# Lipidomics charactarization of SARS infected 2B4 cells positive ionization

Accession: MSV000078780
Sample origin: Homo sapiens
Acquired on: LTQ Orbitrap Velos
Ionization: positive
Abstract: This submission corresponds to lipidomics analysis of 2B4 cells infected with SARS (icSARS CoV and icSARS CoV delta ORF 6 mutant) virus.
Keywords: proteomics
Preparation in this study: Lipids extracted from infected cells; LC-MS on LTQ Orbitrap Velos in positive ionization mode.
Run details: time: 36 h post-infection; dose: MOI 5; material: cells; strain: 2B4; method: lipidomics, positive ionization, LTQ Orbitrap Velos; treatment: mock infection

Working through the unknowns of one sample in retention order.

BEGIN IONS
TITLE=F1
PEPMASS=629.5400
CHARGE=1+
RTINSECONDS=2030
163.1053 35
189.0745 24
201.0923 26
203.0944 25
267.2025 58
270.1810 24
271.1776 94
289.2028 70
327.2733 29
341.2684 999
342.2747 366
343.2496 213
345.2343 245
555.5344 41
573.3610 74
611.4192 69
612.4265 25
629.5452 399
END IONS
Formula candidates: C36H73N2O6+ 0.10.

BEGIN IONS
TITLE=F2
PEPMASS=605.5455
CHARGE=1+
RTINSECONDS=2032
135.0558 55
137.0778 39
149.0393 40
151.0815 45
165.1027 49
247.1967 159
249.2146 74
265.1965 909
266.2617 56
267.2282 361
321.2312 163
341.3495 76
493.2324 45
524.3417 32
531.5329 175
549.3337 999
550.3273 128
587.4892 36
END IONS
Composition C39H73O4+; not identified further. A better scan would help confirm this.

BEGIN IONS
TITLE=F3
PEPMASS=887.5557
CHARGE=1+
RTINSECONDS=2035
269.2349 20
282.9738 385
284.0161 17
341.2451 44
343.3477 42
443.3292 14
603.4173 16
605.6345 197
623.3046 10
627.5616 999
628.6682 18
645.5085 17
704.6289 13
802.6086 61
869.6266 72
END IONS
Best ion formula, uncertain: C47H84O13P+. A better scan would help confirm this.

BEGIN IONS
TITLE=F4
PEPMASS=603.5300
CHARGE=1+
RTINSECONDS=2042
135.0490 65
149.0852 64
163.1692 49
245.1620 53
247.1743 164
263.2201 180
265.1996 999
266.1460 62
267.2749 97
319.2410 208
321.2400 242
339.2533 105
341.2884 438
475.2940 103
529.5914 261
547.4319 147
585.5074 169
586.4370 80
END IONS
Composition C39H71O4+; not identified further. A better scan would help confirm this.

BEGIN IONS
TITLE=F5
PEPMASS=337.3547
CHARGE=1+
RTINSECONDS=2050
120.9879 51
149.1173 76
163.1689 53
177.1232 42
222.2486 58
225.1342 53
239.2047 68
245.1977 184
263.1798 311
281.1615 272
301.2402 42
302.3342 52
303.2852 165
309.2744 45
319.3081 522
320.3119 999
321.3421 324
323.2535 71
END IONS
Best ion formula, uncertain: C22H45N2+. A better scan would help confirm this. Much of the strong signal is not assigned to this ion.

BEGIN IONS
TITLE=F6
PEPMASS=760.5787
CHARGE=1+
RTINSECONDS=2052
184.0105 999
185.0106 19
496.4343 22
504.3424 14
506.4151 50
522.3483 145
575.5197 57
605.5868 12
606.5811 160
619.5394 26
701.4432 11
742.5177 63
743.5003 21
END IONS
Best ion formula, uncertain: C42H83NO8P+. A better scan would help confirm this.

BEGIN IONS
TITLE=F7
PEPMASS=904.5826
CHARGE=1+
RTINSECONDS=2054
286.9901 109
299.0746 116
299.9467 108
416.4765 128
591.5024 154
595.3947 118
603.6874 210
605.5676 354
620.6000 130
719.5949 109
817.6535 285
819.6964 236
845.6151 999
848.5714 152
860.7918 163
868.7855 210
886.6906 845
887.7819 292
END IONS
Best ion formula, uncertain: C47H87NO13P+. A better scan would help confirm this.

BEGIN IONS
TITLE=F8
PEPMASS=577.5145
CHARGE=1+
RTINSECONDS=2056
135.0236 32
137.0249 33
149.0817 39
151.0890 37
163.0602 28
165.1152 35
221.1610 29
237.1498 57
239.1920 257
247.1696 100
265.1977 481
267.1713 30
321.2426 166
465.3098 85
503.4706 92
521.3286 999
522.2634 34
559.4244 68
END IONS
Composition C37H69O4+; not identified further. A better scan would help confirm this.

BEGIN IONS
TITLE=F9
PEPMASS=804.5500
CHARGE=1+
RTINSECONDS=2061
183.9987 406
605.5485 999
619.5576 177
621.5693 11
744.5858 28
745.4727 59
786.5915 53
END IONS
A weak lead: PC 38:7, C46H78NO8P, [M+H]+. A better scan would help confirm this.
Assigned peaks: m/z 745.4727 C43H70O8P+ loss of C3H9N | m/z 183.9987 C3H7NO6P+

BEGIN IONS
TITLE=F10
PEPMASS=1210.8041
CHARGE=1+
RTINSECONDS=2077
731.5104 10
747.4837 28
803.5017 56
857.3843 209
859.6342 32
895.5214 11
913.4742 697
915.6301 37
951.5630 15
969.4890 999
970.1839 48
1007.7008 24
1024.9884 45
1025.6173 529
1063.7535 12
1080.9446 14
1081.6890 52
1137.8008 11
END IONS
Best ion formula, uncertain: C61H109N11NaO12+.

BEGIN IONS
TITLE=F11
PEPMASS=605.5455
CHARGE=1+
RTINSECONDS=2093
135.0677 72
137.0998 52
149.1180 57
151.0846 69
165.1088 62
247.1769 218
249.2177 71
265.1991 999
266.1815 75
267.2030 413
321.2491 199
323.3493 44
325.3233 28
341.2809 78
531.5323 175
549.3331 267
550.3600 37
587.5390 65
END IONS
Composition C39H73O4+; not identified further. A better scan would help confirm this.

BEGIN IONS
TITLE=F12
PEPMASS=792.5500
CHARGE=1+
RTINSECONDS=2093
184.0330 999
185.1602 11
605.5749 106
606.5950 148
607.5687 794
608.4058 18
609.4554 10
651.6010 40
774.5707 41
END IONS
Best ion formula, uncertain: C45H79NO8P+. A better scan would help confirm this.

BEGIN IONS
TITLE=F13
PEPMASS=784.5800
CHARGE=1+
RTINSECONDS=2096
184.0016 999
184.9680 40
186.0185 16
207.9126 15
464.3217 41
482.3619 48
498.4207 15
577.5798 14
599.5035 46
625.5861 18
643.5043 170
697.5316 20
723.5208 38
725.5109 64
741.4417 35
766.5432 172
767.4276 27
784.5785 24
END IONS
Likely formula C44H82NO8P ([M+H]+, ion C44H83NO8P+). A better scan would help confirm this.
Assigned peaks: m/z 784.5785 precursor | m/z 766.5432 C44H79O8P+•

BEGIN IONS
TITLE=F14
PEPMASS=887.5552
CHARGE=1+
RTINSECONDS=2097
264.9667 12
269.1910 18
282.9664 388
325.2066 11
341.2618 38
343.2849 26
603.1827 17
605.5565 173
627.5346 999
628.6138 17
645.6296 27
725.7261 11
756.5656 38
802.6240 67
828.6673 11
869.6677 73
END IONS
Best ion formula, uncertain: C47H84O13P+. A better scan would help confirm this.

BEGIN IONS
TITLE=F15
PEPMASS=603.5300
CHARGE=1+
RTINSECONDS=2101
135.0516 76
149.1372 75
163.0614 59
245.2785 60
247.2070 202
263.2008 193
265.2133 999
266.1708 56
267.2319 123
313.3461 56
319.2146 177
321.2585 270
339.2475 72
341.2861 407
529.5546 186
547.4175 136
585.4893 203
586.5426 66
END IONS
Best ion formula, uncertain: C39H71O4+.

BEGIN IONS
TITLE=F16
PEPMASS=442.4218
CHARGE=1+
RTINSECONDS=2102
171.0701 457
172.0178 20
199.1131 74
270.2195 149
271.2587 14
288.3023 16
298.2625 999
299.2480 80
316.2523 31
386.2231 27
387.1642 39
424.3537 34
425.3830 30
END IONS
Composition C27H56NO3+; not identified further. A better scan would help confirm this.

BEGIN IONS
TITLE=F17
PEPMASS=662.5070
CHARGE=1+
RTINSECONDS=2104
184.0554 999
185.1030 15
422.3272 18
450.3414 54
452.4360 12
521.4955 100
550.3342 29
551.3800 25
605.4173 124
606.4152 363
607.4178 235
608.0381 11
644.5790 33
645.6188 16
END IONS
Best ion formula, uncertain: C36H73NO7P+. A better scan would help confirm this. Much of the strong signal is not assigned to this ion.

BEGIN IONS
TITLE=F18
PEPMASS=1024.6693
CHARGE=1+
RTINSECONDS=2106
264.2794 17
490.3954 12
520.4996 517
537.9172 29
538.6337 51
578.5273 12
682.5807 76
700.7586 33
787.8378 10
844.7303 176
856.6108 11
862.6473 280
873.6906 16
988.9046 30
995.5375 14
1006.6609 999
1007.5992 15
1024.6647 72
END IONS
Tentatively iGb3Cer d18:1/16:0, CCCCCCCCCCCCCC=CC(O)C(COC1OC(CO)C(OC2OC(CO)C(O)C(OC3OC(CO)C(O)C(O)C3O)C2O)C(O)C1O)NC(=O)CCCCCCCCCCCCCCC or a related isomer (C52H97NO18, [M+H]+).
Assigned peaks: m/z 1024.6647 precursor | m/z 1006.6609 C52H96NO17+ loss of H2O | m/z 862.6473 C51H90O10+•

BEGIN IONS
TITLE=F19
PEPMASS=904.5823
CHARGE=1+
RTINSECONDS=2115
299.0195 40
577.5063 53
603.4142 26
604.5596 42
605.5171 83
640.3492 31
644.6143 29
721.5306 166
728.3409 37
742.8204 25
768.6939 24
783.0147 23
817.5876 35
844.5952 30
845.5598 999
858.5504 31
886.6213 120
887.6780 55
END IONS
Best ion formula, uncertain: C47H87NO13P+. A better scan would help confirm this.

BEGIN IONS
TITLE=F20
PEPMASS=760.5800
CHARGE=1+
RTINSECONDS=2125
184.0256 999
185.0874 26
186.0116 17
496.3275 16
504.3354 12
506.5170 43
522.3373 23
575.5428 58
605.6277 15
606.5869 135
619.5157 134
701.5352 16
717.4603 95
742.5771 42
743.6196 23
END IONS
Best ion formula, uncertain: C42H83NO8P+. A better scan would help confirm this.

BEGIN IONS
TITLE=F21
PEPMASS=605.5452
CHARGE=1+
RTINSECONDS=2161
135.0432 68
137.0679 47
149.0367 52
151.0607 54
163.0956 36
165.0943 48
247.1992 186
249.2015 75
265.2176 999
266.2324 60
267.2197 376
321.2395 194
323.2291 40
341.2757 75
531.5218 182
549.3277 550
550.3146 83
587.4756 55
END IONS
Composition C39H73O4+; not identified further. A better scan would help confirm this.

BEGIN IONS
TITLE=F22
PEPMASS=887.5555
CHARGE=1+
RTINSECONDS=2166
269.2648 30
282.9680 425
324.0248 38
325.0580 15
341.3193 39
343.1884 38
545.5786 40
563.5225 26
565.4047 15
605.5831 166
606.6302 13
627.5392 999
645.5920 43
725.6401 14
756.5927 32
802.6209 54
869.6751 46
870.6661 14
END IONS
Best ion formula, uncertain: C47H84O13P+. A better scan would help confirm this.

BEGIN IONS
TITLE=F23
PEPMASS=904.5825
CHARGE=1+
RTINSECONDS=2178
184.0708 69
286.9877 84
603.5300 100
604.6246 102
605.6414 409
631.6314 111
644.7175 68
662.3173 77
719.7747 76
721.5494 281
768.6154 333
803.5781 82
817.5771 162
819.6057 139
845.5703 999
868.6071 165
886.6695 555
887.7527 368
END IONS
Best ion formula, uncertain: C47H87NO13P+. A better scan would help confirm this.
Assigned peaks: m/z 845.5703 C45H84NO11P+• | m/z 721.5494 C43H78O6P+ loss of C4H9NO7 | m/z 603.5300 C39H71O4+

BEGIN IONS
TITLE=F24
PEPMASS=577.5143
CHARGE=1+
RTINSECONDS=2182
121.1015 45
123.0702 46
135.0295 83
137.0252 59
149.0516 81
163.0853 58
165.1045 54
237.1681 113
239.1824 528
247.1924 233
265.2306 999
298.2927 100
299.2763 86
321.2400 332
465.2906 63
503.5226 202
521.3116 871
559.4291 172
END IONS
Composition C37H69O4+; not identified further. A better scan would help confirm this.

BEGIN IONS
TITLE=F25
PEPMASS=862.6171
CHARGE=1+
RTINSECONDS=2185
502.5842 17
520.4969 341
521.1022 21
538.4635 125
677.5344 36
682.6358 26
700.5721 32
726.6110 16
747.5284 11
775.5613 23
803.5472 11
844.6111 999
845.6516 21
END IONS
Likely the lipid Hex2Cer 34:1;O2 (C46H87NO13, [M+H]+).
Assigned peaks: m/z 844.6111 C46H86NO12+ loss of H2O
